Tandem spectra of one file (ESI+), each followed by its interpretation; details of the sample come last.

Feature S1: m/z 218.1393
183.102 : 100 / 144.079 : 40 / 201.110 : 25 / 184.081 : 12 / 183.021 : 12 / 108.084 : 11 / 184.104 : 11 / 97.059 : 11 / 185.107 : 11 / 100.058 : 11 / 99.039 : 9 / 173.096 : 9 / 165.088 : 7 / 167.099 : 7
Tentative composition C10H20NO4+. tR 1.9 min.

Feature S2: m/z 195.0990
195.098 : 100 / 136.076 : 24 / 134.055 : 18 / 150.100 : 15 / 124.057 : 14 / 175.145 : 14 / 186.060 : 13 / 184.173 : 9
Tentative composition C9H16NaO3+. A better scan would help confirm this. tR 1.9 min.

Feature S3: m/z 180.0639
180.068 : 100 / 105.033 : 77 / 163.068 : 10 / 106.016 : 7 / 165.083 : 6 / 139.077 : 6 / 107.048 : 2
The ion is C9H10NO3+. Likely class: Benzene and substituted derivatives. A better scan would help confirm this. (p = 0.98). tR 1.9 min.
Peak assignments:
  180.068: C9H10NO3+ precursor
  105.033: C7H5O+ loss of C2H5NO2

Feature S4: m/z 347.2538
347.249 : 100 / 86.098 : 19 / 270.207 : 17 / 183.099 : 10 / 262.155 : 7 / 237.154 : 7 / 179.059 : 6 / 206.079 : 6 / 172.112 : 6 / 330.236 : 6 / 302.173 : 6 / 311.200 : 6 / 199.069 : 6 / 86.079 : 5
Low-mass fragments fit 86.098 C5H12N+. Often a marker: 86.098 (leucine or isoleucine immonium); isomers are possible. Formula candidates: C17H35N2O5+ 0.15. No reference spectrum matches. tR 1.9 min.

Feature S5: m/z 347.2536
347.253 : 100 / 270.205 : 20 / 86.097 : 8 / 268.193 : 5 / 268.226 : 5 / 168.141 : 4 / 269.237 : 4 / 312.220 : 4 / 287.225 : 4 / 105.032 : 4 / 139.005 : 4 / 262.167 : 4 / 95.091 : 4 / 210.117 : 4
Losses from the precursor: H2O + NH3 to 312.220. Formula candidates: C17H35N2O5+ 0.76. If right, neutral C17H34N2O5, [M+H]+. Under C17H35N2O5+: main product ions: 312.220 C17H30NO4+, 287.225 C16H31O4+, 270.205 C15H28NO3+, 268.226 C16H30NO2+, 268.193 C15H26NO3+, 105.032 C7H5O+, 86.097 C5H12N+. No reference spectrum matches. tR 1.9 min.

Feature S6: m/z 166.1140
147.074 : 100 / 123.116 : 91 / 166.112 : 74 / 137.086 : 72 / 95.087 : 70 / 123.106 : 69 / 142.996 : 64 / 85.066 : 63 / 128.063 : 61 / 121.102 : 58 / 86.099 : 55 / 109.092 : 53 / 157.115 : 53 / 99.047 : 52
No formula scored well. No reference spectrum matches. tR 1.9 min.

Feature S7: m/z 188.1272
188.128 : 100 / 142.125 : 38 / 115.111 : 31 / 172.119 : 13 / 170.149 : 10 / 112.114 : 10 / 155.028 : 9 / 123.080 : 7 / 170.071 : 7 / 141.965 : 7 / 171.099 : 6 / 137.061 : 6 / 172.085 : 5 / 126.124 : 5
Likely formula C9H17NO3 ([M+H]+, ion C9H18NO3+). tR 2.0 min.

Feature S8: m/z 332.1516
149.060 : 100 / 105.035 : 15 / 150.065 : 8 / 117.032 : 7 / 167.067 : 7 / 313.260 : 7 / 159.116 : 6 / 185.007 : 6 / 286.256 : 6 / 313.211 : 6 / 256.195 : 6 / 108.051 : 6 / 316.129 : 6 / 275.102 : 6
The ion is C18H22NO5+. A better scan would help confirm this. (p = 0.94). tR 2.0 min.
Possible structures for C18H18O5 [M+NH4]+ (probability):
  Diethylene glycol dibenzoate, O=C(OCCOCCOC(=O)c1ccccc1)c1ccccc1: 30%
  something else: 70%
Peak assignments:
  159.116: C12H15+
  149.060: C9H9O2+
  117.032: C8H5O+
  105.035: C7H5O+

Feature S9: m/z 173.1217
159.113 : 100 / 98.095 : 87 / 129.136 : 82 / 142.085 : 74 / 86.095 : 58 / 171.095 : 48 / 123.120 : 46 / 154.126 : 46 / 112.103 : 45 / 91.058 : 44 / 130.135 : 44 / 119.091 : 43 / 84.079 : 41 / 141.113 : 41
Losses from the precursor: 3 H2O to 119.091. Low-mass fragments fit 98.095 C6H12N+. No formula scored well. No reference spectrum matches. tR 2.0 min.

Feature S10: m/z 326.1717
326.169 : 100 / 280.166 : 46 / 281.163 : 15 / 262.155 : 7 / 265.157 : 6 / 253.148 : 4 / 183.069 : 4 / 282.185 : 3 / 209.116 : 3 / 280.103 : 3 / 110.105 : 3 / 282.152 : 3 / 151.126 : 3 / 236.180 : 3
Losses from the precursor: CH2O2 to 280.166, CH2O2 + H2O to 262.155. No formula scored well. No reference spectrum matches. tR 2.1 min.

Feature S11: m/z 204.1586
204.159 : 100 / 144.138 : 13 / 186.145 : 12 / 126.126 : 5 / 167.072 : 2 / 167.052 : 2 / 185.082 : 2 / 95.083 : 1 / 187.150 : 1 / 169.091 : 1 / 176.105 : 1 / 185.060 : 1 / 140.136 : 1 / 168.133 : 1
Tentative composition C10H22NO3+. A better scan would help confirm this. tR 2.1 min.

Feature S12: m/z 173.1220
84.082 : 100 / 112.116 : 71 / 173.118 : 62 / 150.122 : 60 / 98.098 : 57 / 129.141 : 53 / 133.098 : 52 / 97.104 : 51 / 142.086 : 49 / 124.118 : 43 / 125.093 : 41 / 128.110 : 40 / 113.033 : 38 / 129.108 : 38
No formula scored well. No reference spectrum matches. tR 2.1 min.

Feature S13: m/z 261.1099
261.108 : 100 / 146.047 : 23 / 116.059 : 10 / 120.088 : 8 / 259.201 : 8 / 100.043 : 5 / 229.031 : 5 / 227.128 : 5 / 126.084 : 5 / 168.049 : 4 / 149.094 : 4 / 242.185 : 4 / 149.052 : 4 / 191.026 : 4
Tentative composition C13H18NaO4+. This ion alone may not settle the call. tR 2.1 min.

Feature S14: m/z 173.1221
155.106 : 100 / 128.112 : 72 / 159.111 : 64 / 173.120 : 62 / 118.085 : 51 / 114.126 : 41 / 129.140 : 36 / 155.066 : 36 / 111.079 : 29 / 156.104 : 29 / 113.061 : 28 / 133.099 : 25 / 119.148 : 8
No formula scored well. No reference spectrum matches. tR 2.1 min.

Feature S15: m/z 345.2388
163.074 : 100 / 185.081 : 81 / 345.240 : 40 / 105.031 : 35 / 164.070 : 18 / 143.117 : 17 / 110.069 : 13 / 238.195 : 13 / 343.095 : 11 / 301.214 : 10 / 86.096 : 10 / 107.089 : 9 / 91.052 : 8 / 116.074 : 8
Low-mass fragments fit 86.096 C5H12N+. Formula candidates: C17H33N2O5+ 0.25. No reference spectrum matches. tR 2.1 min.

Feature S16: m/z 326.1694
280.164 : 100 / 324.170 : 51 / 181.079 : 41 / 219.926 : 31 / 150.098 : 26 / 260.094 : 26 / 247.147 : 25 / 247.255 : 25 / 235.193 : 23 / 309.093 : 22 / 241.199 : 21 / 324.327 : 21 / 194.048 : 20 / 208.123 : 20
Losses from the precursor: CH2O2 to 280.164. No formula scored well. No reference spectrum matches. tR 2.1 min.

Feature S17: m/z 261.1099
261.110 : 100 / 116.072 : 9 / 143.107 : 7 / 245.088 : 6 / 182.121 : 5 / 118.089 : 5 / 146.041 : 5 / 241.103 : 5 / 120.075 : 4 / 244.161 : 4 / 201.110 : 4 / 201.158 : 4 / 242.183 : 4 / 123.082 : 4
Tentative composition C13H18NaO4+. This ion alone may not settle the call. tR 2.1 min.

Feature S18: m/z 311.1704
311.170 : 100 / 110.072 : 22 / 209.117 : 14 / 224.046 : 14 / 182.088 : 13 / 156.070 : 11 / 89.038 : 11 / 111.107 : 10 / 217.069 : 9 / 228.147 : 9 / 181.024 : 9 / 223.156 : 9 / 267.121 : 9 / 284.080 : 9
Tentative composition C14H23N4O4+. A better scan would help confirm this. tR 2.1 min.

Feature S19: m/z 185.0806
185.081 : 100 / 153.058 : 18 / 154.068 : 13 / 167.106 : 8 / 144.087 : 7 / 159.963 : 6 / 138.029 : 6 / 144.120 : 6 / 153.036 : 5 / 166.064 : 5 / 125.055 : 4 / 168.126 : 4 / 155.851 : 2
Likely formula C9H12O4 ([M+H]+, ion C9H13O4+). tR 2.2 min.

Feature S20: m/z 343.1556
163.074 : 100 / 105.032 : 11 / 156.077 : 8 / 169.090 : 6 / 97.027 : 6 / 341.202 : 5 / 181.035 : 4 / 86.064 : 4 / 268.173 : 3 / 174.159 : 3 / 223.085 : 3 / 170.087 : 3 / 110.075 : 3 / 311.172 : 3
[M+H]+ of C20H22O5; probably Di(propylene glycol) dibenzoate, CC(COCC(C)OC(=O)c1ccccc1)OC(=O)c1ccccc1 or a near isomer. (p = 0.75). tR 2.2 min.
Possible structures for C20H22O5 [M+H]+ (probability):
  Di(propylene glycol) dibenzoate, CC(COCC(C)OC(=O)c1ccccc1)OC(=O)c1ccccc1: 43%
  2-(2-benzoyloxypropoxy)propyl benzoate, CC(COC(=O)c1ccccc1)OCC(C)OC(=O)c1ccccc1: 4%
  something else: 53%
Peak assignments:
  163.074: C10H11O2+
  105.032: C7H5O+
  97.027: C5H5O2+

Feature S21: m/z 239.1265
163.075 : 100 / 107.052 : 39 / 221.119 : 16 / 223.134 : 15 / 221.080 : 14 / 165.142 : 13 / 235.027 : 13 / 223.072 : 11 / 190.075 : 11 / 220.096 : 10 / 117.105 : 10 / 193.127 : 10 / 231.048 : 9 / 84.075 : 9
Tentative composition C13H19O4+. tR 2.2 min.

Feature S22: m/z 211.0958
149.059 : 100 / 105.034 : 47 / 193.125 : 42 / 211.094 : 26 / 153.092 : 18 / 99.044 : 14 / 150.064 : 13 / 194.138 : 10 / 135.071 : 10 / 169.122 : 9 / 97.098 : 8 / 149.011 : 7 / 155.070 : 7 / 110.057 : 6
Likely formula C11H14O4 ([M+H]+, ion C11H15O4+). (p = 0.72). tR 2.2 min.
Possible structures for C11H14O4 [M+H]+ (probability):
  2-(2-Hydroxyethoxy)ethyl benzoate, O=C(OCCOCCO)c1ccccc1: 17%
  something else: 83%
Peak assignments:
  211.094: C11H15O4+ precursor
  155.070: C8H11O3+ loss of C3H4O
  153.092: C9H13O2+ loss of C2H2O2
  149.059: C9H9O2+ loss of C2H6O2
  105.034: C7H5O+
  99.044: C5H7O2+

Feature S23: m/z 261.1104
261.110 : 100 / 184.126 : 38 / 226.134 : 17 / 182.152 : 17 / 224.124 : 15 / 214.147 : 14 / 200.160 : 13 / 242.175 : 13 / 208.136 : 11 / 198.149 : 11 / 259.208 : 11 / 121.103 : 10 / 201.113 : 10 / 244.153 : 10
Low-mass fragments fit 121.103 C9H13+. No formula scored well. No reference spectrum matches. tR 2.2 min.

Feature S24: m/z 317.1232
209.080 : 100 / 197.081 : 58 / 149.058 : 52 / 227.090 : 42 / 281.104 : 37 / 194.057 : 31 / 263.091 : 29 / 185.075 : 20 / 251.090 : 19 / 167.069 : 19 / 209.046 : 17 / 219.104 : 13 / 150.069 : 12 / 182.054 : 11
Likely formula C14H20O8 ([M+H]+, ion C14H21O8+). (p = 0.85). tR 2.2 min.
Peak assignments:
  281.104: C14H17O6+ loss of 2 H2O
  263.091: C14H15O5+ loss of 3 H2O
  251.090: C13H15O5+ loss of CH6O3
  227.090: C11H15O5+ loss of C3H6O3
  219.104: C13H15O3+ loss of CH6O5
  209.080: C11H13O4+
  197.081: C10H13O4+
  167.069: C9H11O3+
  149.058: C9H9O2+

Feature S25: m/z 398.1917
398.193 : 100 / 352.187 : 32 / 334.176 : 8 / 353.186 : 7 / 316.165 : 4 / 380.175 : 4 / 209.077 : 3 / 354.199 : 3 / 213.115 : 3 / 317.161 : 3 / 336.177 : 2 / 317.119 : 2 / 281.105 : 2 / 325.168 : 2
Losses from the precursor: CH2O2 to 352.187, CH2O2 + H2O to 334.176. Formula candidates: C18H28N3O7+ 0.51. If right, neutral C18H27N3O7, [M+H]+. Under C18H28N3O7+: fragment formulas: 354.199 C17H28N3O5+, 352.187 C17H26N3O5+, 334.176 C17H24N3O4+, 325.168 C17H25O6+, 317.161 C15H25O7+, 316.165 C17H22N3O3+, 209.077 C6H13N2O6+. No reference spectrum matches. tR 2.2 min.

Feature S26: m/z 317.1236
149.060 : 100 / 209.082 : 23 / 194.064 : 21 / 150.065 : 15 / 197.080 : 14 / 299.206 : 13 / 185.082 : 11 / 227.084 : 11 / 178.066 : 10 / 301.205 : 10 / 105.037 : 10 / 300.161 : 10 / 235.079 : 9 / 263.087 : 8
Likely formula C14H20O8 ([M+H]+, ion C14H21O8+). A better scan would help confirm this. (p = 0.91). tR 2.3 min.
Peak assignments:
  235.079: C9H15O7+ loss of C5H6O
  209.082: C11H13O4+
  197.080: C10H13O4+
  185.082: C9H13O4+
  149.060: C9H9O2+

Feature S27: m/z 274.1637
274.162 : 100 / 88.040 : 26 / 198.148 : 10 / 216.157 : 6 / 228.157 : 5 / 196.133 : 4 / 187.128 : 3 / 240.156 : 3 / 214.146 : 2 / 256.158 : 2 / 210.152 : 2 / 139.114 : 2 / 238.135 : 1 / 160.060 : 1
Likely formula C13H23NO5 ([M+H]+, ion C13H24NO5+). A better scan would help confirm this. (p = 0.85). tR 2.3 min.
Peak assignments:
  274.162: C13H24NO5+ precursor
  214.146: C11H20NO3+ loss of C2H4O2
  198.148: C11H20NO2+ loss of C2H4O3
  196.133: C11H18NO2+ loss of C2H6O3
  160.060: C6H10NO4+
  88.040: C3H6NO2+

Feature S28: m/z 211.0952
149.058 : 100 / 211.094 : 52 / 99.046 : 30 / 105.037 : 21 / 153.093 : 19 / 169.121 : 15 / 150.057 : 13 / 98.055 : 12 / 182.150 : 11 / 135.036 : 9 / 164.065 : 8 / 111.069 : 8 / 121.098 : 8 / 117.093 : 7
[M+H]+ of C11H14O4; best candidate, uncertain: 2-(2-Hydroxyethoxy)ethyl benzoate, O=C(OCCOCCO)c1ccccc1. Likely class: Benzene and substituted derivatives. A better scan would help confirm this. (p = 0.51). tR 2.3 min.
Possible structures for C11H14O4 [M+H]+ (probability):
  2-(2-Hydroxyethoxy)ethyl benzoate, O=C(OCCOCCO)c1ccccc1: 51%
  something else: 49%
Peak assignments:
  211.094: C11H15O4+ precursor
  149.058: C9H9O2+ loss of C2H6O2
  99.046: C5H7O2+

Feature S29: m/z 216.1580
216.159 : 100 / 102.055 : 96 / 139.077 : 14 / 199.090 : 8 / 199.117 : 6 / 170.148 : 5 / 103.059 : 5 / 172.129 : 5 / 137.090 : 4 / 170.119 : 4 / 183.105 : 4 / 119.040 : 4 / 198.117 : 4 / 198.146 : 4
Likely formula C11H21NO3 ([M+H]+, ion C11H22NO3+). (p = 0.74). tR 2.3 min.
Peak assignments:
  216.159: C11H22NO3+ precursor
  170.119: C9H16NO2+ loss of C2H6O
  139.077: C8H11O2+ loss of C3H11NO
  102.055: C4H8NO2+

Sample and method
Species: Homo sapiens
MS platform: maXis
Material: skin swab
Treatment: decomposition of donor body outdoors
Method: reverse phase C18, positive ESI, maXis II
Extract: 80% methanol
Clinical group: deceased
Study: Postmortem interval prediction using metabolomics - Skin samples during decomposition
